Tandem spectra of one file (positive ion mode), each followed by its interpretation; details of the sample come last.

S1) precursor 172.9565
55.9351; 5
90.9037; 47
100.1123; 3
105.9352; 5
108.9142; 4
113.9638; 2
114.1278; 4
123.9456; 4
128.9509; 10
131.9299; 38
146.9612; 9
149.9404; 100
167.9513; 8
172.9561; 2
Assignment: Reads as inorganic or metal-containing ion. Observed at 0.9 min.

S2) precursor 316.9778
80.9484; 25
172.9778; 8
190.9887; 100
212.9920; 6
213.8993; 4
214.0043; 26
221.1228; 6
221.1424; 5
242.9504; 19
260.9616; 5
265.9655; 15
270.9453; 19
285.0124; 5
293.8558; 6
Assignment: Reads as inorganic or metal-containing ion. Observed at 0.9 min.

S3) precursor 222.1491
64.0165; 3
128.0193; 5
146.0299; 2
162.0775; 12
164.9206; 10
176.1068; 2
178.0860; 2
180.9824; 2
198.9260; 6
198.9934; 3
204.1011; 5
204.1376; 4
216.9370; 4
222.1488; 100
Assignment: Best ion formula, uncertain: C13H20NO2+. The call may need more than this one scan. Observed at 0.9 min.

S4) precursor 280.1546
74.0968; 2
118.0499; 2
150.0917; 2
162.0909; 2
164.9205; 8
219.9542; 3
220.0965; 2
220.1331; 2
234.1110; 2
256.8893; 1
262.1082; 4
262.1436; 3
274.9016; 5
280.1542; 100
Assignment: Ion formula C15H22NO4+; adduct and structure open. A better scan would help confirm this. Observed at 0.9 min.

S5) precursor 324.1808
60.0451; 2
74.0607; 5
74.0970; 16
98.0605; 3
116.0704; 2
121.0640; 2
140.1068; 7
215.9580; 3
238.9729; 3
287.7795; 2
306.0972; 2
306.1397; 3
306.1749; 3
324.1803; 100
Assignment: Best ion formula, uncertain: C17H26NO5+. Another ion of the same compound would help confirm this. Observed at 0.9 min.
Annotated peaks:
  324.1803 precursor
  140.1068 C8H14NO+ loss of C9H12O4
  116.0704 C5H10NO2+
  98.0605 C5H8NO+
  74.0970 C4H12N+
  74.0607 C3H8NO+
  60.0451 C2H6NO+

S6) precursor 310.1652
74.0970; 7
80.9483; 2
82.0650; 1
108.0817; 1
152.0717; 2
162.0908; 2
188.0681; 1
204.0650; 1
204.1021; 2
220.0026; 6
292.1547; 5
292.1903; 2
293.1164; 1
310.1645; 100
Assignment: Best ion formula, uncertain: C16H24NO5+. A better scan would help confirm this. Observed at 0.9 min.
Annotated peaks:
  310.1645 precursor
  292.1547 C16H22NO4+ loss of H2O
  204.1021 C12H14NO2+ loss of C4H10O3
  162.0908 C10H12NO+ loss of C6H12O4
  152.0717 C8H10NO2+ loss of C8H14O3
  108.0817 C7H10N+
  82.0650 C5H8N+
  74.0970 C4H12N+

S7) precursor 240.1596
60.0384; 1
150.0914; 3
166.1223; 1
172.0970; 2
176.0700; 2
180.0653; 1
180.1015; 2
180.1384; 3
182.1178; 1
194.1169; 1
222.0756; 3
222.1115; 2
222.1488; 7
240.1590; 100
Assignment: Ion formula C13H22NO3+; adduct and structure open. Observed at 0.9 min.

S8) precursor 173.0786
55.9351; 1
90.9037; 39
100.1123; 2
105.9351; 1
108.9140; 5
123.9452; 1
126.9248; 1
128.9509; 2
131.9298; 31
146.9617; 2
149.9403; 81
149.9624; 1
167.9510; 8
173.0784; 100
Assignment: Best ion formula, uncertain: C6H14NaO4+. Some main peaks are unassigned, so the spectrum may be mixed. Observed at 0.9 min.

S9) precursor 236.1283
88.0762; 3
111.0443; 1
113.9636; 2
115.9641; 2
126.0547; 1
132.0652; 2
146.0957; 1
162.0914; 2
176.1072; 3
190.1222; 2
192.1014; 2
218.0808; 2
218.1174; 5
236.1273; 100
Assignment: Likely formula C13H17NO3 ([M+H]+, ion C13H18NO3+). Observed at 0.9 min.
Annotated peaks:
  236.1273 precursor
  218.1174 C13H16NO2+ loss of H2O
  192.1014 C11H14NO2+ loss of C2H4O
  190.1222 C12H16NO+ loss of CH2O2
  176.1072 C11H14NO+ loss of C2H4O2
  162.0914 C10H12NO+ loss of C3H6O2
  132.0652 C5H10NO3+ loss of C8H8
  126.0547 C6H8NO2+ loss of C7H10O
  111.0443 C6H7O2+ loss of C7H11NO
  88.0762 C4H10NO+ loss of C9H8O2

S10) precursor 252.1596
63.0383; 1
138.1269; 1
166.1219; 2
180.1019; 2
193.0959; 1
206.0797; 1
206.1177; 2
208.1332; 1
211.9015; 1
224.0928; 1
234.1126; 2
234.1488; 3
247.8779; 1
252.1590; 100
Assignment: Best ion formula, uncertain: C14H22NO3+. Observed at 0.9 min.

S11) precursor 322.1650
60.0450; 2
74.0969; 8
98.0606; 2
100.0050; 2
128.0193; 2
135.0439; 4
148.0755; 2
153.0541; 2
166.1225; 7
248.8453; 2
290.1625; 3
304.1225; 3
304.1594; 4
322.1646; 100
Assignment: Best ion formula, uncertain: C17H24NO5+. A better scan would help confirm this. Observed at 0.9 min.
Annotated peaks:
  322.1646 precursor
  166.1225 C10H16NO+ loss of C7H8O4
  153.0541 C8H9O3+ loss of C9H15NO2
  148.0755 C9H10NO+ loss of C8H14O4
  135.0439 C8H7O2+ loss of C9H17NO3
  98.0606 C5H8NO+
  74.0969 C4H12N+
  60.0450 C2H6NO+

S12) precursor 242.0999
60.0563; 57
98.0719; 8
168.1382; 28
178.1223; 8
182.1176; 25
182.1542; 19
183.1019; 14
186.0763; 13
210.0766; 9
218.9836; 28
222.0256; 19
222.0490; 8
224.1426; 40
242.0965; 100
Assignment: Ion formula C9H17NNaO5+; adduct and structure open. Another ion of the same compound would help confirm this. Observed at 1.0 min.

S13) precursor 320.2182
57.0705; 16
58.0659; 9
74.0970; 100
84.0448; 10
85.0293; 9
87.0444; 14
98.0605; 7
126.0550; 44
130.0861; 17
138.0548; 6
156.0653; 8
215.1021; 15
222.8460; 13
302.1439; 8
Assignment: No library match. Tentative formulas, best first: C14H30N3O5+, score 0.36. Fragments with one fitting formula: 130.0861 C6H12NO2+, 126.0550 C6H8NO2+, 98.0605 C5H8NO+, 87.0444 C4H7O2+, 84.0448 C4H6NO+, 74.0970 C4H12N+. Observed at 1.0 min.

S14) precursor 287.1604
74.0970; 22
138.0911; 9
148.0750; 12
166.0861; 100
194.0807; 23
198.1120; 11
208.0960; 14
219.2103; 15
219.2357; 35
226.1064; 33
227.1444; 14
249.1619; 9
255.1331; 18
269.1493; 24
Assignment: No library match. No confident formula. Fragments with one fitting formula: 74.0970 C4H12N+. Observed at 1.0 min.

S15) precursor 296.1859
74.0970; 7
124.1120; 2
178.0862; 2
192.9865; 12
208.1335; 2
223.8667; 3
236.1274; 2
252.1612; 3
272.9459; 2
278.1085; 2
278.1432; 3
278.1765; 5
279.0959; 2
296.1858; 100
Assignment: Best ion formula, uncertain: C16H26NO4+. A better scan would help confirm this. Observed at 1.0 min.

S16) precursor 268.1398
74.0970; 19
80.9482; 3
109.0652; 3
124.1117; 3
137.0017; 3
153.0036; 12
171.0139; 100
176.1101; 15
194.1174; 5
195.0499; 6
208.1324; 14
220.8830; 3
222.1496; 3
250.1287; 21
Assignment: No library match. No confident formula. Neutral losses: H2O to 250.1287. Fragments with one fitting formula: 74.0970 C4H12N+. Observed at 1.0 min.

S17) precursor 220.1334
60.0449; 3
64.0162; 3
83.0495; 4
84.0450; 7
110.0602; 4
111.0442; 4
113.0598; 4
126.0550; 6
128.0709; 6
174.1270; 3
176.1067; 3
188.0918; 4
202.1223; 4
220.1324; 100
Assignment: Best ion formula, uncertain: C13H18NO2+. Observed at 1.0 min.
Annotated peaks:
  220.1324 precursor
  202.1223 C13H16NO+ loss of H2O
  176.1067 C11H14NO+ loss of C2H4O
  128.0709 C6H10NO2+ loss of C7H8
  126.0550 C6H8NO2+ loss of C7H10
  113.0598 C6H9O2+ loss of C7H9N
  111.0442 C6H7O2+ loss of C7H11N
  110.0602 C6H8NO+ loss of C7H10O
  84.0450 C4H6NO+ loss of C9H12O
  83.0495 C5H7O+ loss of C8H11NO
  60.0449 C2H6NO+ loss of C11H12O

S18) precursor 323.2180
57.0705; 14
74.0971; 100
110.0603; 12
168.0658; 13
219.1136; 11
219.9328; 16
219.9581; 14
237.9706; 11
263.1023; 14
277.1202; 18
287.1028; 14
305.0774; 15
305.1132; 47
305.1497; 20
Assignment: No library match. No confident formula. Fragments with one fitting formula: 110.0603 C6H8NO+, 74.0971 C4H12N+. Observed at 1.0 min.

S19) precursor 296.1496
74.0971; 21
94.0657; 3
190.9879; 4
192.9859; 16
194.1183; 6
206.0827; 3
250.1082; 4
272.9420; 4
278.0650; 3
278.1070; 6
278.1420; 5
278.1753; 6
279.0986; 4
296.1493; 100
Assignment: Best ion formula, uncertain: C15H22NO5+. Another ion of the same compound would help confirm this. Observed at 1.0 min.

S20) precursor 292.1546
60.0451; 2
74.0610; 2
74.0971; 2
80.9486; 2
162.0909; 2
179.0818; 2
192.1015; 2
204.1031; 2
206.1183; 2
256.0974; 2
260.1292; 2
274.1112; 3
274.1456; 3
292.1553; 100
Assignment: Best ion formula, uncertain: C16H22NO4+. Observed at 1.0 min.
Candidates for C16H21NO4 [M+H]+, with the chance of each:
  O=C1CC2CC3C(=O)C4(O)N5CCCC13C4(C2)C(O)CC5: 0.32
  not listed: 0.68
Annotated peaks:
  292.1553 precursor
  260.1292 C15H18NO3+ loss of CH4O
  206.1183 C12H16NO2+ loss of C4H6O2
  204.1031 C12H14NO2+ loss of C4H8O2
  192.1015 C11H14NO2+ loss of C5H8O2
  162.0909 C10H12NO+ loss of C6H10O3
  74.0971 C4H12N+
  74.0610 C3H8NO+
  60.0451 C2H6NO+

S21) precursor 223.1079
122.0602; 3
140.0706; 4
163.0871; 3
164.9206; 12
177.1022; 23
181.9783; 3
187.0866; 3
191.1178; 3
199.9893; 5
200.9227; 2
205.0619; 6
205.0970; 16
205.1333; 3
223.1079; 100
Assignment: Best ion formula, uncertain: C11H15N2O3+. Observed at 1.0 min.
Annotated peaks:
  223.1079 precursor
  205.0970 C11H13N2O2+ loss of H2O
  187.0866 C11H11N2O+ loss of 2 H2O
  177.1022 C10H13N2O+ loss of CH2O2
  163.0871 C9H11N2O+ loss of C2H4O2
  140.0706 C7H10NO2+ loss of C4H5NO
  122.0602 C7H8NO+ loss of C4H7NO2

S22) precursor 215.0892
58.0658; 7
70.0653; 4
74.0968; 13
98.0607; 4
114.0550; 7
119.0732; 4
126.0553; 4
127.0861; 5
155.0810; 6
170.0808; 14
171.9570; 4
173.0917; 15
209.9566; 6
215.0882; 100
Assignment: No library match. No confident formula. Fragments with one fitting formula: 98.0607 C5H8NO+, 70.0653 C4H8N+. Commonly read as 70.0653 (proline immonium), though other structures fit. Observed at 1.0 min.

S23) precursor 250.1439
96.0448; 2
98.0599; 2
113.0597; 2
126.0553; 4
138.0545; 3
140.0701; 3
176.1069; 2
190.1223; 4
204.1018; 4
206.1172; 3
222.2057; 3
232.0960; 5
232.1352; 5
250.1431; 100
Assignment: Ion formula C14H20NO3+; adduct and structure open. Observed at 1.1 min.
Annotated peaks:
  250.1431 precursor
  206.1172 C12H16NO2+ loss of C2H4O
  204.1018 C12H14NO2+ loss of C2H6O
  190.1223 C12H16NO+ loss of C2H4O2
  176.1069 C11H14NO+ loss of C3H6O2
  140.0701 C7H10NO2+ loss of C7H10O
  138.0545 C7H8NO2+ loss of C7H12O
  126.0553 C6H8NO2+ loss of C8H12O
  113.0597 C6H9O2+ loss of C8H11NO
  98.0599 C5H8NO+ loss of C9H12O2
  96.0448 C5H6NO+ loss of C9H14O2

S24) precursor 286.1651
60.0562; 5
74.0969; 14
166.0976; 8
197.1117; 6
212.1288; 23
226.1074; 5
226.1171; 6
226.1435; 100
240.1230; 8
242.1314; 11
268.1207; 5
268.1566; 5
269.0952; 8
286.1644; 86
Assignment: Best ion formula, uncertain: C14H24NO5+. Observed at 1.1 min.
Candidates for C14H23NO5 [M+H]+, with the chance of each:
  CCOC(=O)C1CC2CC(O)CCC2CN1C(=O)OC: 0.31
  CC(C)C(NC(=O)CC1(CC(=O)O)CCCC1)C(=O)O: 0.04
  not listed: 0.65
Annotated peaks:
  286.1644 precursor
  240.1230 C12H18NO4+ loss of C2H6O
  226.1435 C12H20NO3+ loss of C2H4O2
  226.1074 C11H16NO4+ loss of C3H8O
  212.1288 C11H18NO3+ loss of C3H6O2
  74.0969 C4H12N+

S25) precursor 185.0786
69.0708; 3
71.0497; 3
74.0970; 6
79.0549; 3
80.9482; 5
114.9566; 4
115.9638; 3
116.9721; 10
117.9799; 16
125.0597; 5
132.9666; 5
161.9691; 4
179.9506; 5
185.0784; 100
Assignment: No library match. No confident formula. Fragments with one fitting formula: 71.0497 C4H7O+. Observed at 1.1 min.

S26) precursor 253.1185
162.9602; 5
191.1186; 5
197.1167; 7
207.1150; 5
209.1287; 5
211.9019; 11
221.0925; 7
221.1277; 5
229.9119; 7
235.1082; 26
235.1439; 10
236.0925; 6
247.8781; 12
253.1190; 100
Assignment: Best ion formula, uncertain: C12H17N2O4+. Observed at 1.1 min.

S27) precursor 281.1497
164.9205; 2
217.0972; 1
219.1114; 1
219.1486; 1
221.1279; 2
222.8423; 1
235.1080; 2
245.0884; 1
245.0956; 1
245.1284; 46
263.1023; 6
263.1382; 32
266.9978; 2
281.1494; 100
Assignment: Ion formula C14H21N2O4+; adduct and structure open. A better scan would help confirm this. Observed at 1.1 min.
Annotated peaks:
  281.1494 precursor
  245.1284 C14H17N2O2+ loss of 2 H2O

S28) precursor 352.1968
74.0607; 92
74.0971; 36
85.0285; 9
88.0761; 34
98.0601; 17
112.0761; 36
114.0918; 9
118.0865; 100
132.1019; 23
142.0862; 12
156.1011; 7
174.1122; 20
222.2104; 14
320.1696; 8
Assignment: Likely formula C15H29NO8 ([M+H]+, ion C15H30NO8+). A better scan would help confirm this. Observed at 1.1 min.
Annotated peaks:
  174.1122 C8H16NO3+ loss of C7H14O5
  142.0862 C7H12NO2+
  132.1019 C6H14NO2+
  118.0865 C5H12NO2+
  114.0918 C6H12NO+
  112.0761 C6H10NO+
  98.0601 C5H8NO+
  88.0761 C4H10NO+
  85.0285 C4H5O2+
  74.0971 C4H12N+
  74.0607 C3H8NO+

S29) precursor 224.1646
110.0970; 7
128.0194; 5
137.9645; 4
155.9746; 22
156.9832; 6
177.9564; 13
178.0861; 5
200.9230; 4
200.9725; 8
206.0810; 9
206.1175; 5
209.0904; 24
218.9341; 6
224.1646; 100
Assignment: Best ion formula, uncertain: C13H22NO2+. A better scan would help confirm this. Observed at 1.1 min.

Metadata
Source given for the study: environmental samples
Instrument: Q Exactive
Study design: Marine dissolved organic matter was solid-phase extracted (PPL) from seawater samples collected during the EXPORTS field campaign, including CTD casts and shipboard incubation experiments.
Sample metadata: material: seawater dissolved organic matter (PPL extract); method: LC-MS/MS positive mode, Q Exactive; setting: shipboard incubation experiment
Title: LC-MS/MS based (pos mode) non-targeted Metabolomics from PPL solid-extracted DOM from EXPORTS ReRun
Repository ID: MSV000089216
